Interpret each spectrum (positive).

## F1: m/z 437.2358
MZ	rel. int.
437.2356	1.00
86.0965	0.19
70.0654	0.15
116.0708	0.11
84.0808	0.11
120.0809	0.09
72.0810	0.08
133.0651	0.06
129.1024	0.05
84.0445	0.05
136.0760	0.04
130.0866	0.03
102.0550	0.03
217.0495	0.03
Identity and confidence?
By mass alone: 136.0760 C8H10NO+, 130.0866 C6H12NO2+, 129.1024 C6H13N2O+, 120.0809 C8H10N+, 116.0708 C5H10NO2+, 102.0550 C4H8NO2+, 86.0965 C5H12N+, 84.0808 C5H10N+, 84.0445 C4H6NO+, 72.0810 C4H10N+, 70.0654 C4H8N+. Possible markers: 136.0760 (tyrosine immonium), 120.0809 (phenylalanine immonium), 86.0965 (leucine or isoleucine immonium). tR 2.5 min.

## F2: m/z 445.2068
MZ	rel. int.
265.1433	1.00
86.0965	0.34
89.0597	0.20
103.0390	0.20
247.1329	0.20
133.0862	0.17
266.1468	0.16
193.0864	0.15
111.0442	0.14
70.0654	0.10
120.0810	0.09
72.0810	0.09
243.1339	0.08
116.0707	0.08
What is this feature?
Losses from the precursor: C6H12O6 to 265.1433. By mass alone: 133.0862 C6H13O3+, 120.0810 C8H10N+, 116.0707 C5H10NO2+, 111.0442 C6H7O2+, 103.0390 C4H7O3+, 89.0597 C4H9O2+, 86.0965 C5H12N+, 72.0810 C4H10N+, 70.0654 C4H8N+. Possible markers: 133.0862 (polyethylene glycol unit), 89.0597 (polyethylene glycol unit), 86.0965 (leucine or isoleucine immonium). tR 2.5 min.

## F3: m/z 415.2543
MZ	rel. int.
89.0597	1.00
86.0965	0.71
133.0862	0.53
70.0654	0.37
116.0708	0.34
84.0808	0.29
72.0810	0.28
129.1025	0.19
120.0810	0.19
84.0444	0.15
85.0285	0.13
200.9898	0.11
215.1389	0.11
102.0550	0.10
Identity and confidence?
Ion formula probably C19H35N4O6+. tR 2.5 min.
Assigned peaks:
  215.1389: C10H19N2O3+
  133.0862: C6H13O3+
  129.1025: C6H13N2O+
  120.0810: C8H10N+
  116.0708: C5H10NO2+
  102.0550: C4H8NO2+
  89.0597: C4H9O2+
  86.0965: C5H12N+
  85.0285: C4H5O2+
  84.0808: C5H10N+
  84.0444: C4H6NO+
  72.0810: C4H10N+
  70.0654: C4H8N+

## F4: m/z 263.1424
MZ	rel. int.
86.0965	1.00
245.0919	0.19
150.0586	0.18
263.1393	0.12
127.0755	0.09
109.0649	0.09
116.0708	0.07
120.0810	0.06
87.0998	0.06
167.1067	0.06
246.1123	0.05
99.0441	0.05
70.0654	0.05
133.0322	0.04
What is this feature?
Likely Leu-met, CSCCC(NC(=O)C(N)CC(C)C)C(=O)O or a close isomer (C11H22N2O3S, [M+H]+). tR 2.5 min.
Assigned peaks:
  167.1067: C10H15O2+ loss of CH8N2OS
  150.0586: C5H12NO2S+
  133.0322: C5H9O2S+
  127.0755: C7H11O2+
  120.0810: C8H10N+
  116.0708: C5H10NO2+
  109.0649: C7H9O+
  99.0441: C5H7O2+
  86.0965: C5H12N+
  70.0654: C4H8N+
Structure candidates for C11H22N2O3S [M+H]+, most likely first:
  0.35 Leu-met, CSCCC(NC(=O)C(N)CC(C)C)C(=O)O
  0.05 H-Ile-Met-OH, CCC(C)C(N)C(=O)NC(CCSC)C(=O)O
  0.60 something else

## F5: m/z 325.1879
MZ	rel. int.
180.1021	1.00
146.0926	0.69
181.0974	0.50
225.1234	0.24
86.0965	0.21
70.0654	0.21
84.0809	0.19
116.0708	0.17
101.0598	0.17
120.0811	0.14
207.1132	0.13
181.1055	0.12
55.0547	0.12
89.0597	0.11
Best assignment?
By mass alone: 146.0926 C5H12N3O2+, 120.0811 C8H10N+, 116.0708 C5H10NO2+, 101.0598 C5H9O2+, 89.0597 C4H9O2+, 86.0965 C5H12N+, 84.0809 C5H10N+, 70.0654 C4H8N+, 55.0547 C4H7+. Possible markers: 86.0965 (leucine or isoleucine immonium), 84.0809 (lysine or pipecolate immonium), 70.0654 (proline immonium). tR 2.5 min.

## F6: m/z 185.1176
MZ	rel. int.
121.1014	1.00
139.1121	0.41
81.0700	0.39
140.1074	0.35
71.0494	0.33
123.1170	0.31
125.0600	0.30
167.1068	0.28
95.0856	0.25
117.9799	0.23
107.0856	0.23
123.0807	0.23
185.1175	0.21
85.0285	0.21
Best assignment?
Losses from the precursor: H2O to 167.1068, CH2O2 to 139.1121, CH2O2 + H2O to 121.1014. By mass alone: 140.1074 C8H14NO+, 139.1121 C9H15O+, 125.0600 C7H9O2+, 123.1170 C9H15+, 123.0807 C8H11O+, 121.1014 C9H13+, 107.0856 C8H11+, 95.0856 C7H11+, 85.0285 C4H5O2+, 81.0700 C6H9+, 71.0494 C4H7O+. tR 2.5 min.

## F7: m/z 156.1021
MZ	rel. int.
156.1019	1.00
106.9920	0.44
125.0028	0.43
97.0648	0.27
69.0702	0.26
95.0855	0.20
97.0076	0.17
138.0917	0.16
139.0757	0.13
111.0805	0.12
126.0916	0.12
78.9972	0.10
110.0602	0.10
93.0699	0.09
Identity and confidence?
C8H14NO2+; most likely C8H13NO2 as [M+H]+. No structure assigned. tR 2.5 min.
Assigned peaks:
  156.1019: C8H14NO2+ (precursor)
  139.0757: C8H11O2+ loss of NH3
  138.0917: C8H12NO+ loss of H2O
  126.0916: C7H12NO+ loss of CH2O
  111.0805: C7H11O+ loss of CH3NO
  110.0602: C6H8NO+ loss of C2H6O
  97.0648: C6H9O+ loss of C2H5NO
  95.0855: C7H11+ loss of CH3NO2
  93.0699: C7H9+ loss of CH5NO2
  69.0702: C5H9+ loss of C3H5NO2

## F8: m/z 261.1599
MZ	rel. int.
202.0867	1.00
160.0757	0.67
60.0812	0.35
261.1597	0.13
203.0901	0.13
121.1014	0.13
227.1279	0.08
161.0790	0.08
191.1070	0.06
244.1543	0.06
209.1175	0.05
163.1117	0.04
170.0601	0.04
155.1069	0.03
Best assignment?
[M]+ of C15H21N2O2; best candidate, uncertain: COC(=O)C(Cc1c[nH]c2ccccc12)[N+](C)(C)C. tR 2.6 min.
Assigned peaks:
  261.1597: C15H21N2O2+ (precursor)
  202.0867: C12H12NO2+ loss of C3H9N
  191.1070: C12H15O2+ loss of C3H6N2
  163.1117: C11H15O+ loss of C4H6N2O
  160.0757: C10H10NO+
  121.1014: C9H13+
  60.0812: C3H10N+
Structure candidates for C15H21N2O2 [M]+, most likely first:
  0.59 COC(=O)C(Cc1c[nH]c2ccccc12)[N+](C)(C)C
  0.41 something else

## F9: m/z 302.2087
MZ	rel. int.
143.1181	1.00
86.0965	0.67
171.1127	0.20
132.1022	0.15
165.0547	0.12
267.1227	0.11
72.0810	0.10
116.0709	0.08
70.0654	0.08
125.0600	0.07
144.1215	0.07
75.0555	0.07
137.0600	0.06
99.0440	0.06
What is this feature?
Ion formula probably C14H28N3O4+. tR 2.6 min.
Assigned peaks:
  171.1127: C8H15N2O2+
  165.0547: C9H9O3+
  143.1181: C7H15N2O+
  137.0600: C8H9O2+
  132.1022: C6H14NO2+
  125.0600: C7H9O2+
  116.0709: C5H10NO2+
  99.0440: C5H7O2+
  86.0965: C5H12N+
  75.0555: C2H7N2O+
  72.0810: C4H10N+
  70.0654: C4H8N+

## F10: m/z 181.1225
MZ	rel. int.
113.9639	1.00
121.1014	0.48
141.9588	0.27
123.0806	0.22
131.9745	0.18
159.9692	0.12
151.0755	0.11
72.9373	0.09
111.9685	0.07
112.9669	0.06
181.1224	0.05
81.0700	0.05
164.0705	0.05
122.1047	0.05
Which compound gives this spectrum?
C11H17O2+; most likely C11H16O2 as [M+H]+. No structure assigned. Some main peaks are unassigned, so the spectrum may be mixed. tR 2.6 min.

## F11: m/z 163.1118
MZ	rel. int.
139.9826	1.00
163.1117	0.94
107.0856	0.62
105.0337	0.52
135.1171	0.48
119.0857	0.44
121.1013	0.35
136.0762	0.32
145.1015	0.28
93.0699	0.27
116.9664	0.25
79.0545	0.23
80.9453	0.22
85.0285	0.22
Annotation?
Ion formula C11H15O+; adduct and structure open. tR 2.6 min.
Assigned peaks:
  163.1117: C11H15O+ (precursor)
  145.1015: C11H13+ loss of H2O
  135.1171: C10H15+ loss of CO
  121.1013: C9H13+ loss of C2H2O
  119.0857: C9H11+ loss of C2H4O
  107.0856: C8H11+ loss of C3H4O
  105.0337: C7H5O+ loss of C4H10
  93.0699: C7H9+ loss of C4H6O
  79.0545: C6H7+ loss of C5H8O

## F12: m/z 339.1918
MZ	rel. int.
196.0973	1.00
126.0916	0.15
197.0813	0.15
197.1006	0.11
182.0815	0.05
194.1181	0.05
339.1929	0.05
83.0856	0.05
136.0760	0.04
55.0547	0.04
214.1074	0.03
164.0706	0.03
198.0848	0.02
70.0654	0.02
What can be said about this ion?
C17H27N2O5+; most likely C17H26N2O5 as [M+H]+. No structure assigned. This scan alone may not settle the call. tR 2.6 min.
Assigned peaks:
  339.1929: C17H27N2O5+ (precursor)
  197.0813: C10H13O4+
  196.0973: C10H14NO3+
  194.1181: C11H16NO2+
  182.0815: C9H12NO3+
  136.0760: C8H10NO+
  126.0916: C7H12NO+
  83.0856: C6H11+

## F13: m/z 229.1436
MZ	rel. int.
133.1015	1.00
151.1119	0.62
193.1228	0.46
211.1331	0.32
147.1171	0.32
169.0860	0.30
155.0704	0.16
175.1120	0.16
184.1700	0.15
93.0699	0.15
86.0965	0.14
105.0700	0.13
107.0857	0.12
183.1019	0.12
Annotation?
Losses from the precursor: H2O to 211.1331, 2 H2O to 193.1228, C2H6O to 183.1019, 3 H2O to 175.1120. By mass alone: 155.0704 C8H11O3+, 151.1119 C10H15O+, 107.0857 C8H11+, 93.0699 C7H9+, 86.0965 C5H12N+. tR 2.6 min.

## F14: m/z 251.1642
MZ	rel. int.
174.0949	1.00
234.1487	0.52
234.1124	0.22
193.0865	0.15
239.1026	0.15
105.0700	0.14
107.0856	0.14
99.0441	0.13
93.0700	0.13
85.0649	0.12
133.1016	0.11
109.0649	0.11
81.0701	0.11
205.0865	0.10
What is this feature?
Ion formula probably C15H23O3+. tR 2.6 min.

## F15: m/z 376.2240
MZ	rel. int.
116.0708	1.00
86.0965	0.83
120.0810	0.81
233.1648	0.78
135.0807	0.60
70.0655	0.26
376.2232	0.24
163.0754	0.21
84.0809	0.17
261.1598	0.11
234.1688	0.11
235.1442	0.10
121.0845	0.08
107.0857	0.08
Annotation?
[M+H]+ of C20H29N3O4; a weak lead is Leu-Phe-Pro, CC(C)CC(N)C(=O)NC(Cc1ccccc1)C(=O)N1CCCC1C(=O)O or something close to it. tR 2.7 min.
Assigned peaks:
  376.2232: C20H30N3O4+ (precursor)
  261.1598: C15H21N2O2+
  235.1442: C13H19N2O2+
  233.1648: C14H21N2O+
  163.0754: C10H11O2+
  135.0807: C9H11O+
  120.0810: C8H10N+
  116.0708: C5H10NO2+
  107.0857: C8H11+
  86.0965: C5H12N+
  84.0809: C5H10N+
  70.0655: C4H8N+
Structure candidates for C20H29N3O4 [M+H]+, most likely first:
  0.19 Ile-Phe-Pro, CCC(C)C(N)C(=O)NC(Cc1ccccc1)C(=O)N1CCCC1C(=O)O
  0.09 Leu-Phe-Pro, CC(C)CC(N)C(=O)NC(Cc1ccccc1)C(=O)N1CCCC1C(=O)O
  0.05 Phe-Ile-Pro, CCC(C)C(NC(=O)C(N)Cc1ccccc1)C(=O)N1CCCC1C(=O)O
  0.67 something else

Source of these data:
Organism or sample type: Homo sapiens
MS platform: Q Exactive
Study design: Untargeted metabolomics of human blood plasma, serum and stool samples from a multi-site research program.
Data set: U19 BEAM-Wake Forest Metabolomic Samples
